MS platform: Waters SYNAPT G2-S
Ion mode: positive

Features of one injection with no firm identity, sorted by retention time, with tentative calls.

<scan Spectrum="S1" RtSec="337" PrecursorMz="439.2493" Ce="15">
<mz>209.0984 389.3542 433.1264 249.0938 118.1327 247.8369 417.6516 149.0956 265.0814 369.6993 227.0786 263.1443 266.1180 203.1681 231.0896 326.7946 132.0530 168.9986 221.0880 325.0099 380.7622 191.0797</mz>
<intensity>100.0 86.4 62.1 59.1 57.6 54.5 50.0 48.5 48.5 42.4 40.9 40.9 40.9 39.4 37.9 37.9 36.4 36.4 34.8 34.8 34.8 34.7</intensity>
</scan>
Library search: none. No confident formula. Fragments with one fitting formula: 118.1327 C5H16N3+. The spectrum may be mixed.

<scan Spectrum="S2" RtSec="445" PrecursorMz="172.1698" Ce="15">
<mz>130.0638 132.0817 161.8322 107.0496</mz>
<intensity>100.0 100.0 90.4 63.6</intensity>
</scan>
Ion formula probably C10H22NO+. Some main peaks are unassigned, so the spectrum may be mixed. The spectrum may be mixed.

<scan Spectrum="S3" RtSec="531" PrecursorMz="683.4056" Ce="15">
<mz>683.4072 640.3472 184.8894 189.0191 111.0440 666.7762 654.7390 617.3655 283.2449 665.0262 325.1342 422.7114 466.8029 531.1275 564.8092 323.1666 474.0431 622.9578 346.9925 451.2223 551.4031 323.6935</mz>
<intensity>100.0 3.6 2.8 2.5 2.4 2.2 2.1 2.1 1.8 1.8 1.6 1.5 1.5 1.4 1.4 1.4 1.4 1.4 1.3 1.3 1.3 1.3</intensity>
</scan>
Reads as multiply charged ion. This ion alone may not settle the call. (p = 0.90) The spectrum may be mixed.

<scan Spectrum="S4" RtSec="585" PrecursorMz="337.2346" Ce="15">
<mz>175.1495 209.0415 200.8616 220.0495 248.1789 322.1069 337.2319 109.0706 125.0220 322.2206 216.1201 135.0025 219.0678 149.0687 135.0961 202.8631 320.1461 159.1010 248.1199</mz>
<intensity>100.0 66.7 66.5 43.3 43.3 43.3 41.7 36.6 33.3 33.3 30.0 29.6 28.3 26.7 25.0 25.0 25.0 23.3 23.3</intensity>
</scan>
Ion formula probably C18H34NaO4+. This ion alone may not settle the call. Some main peaks are unassigned, so the spectrum may be mixed. The spectrum may be mixed.
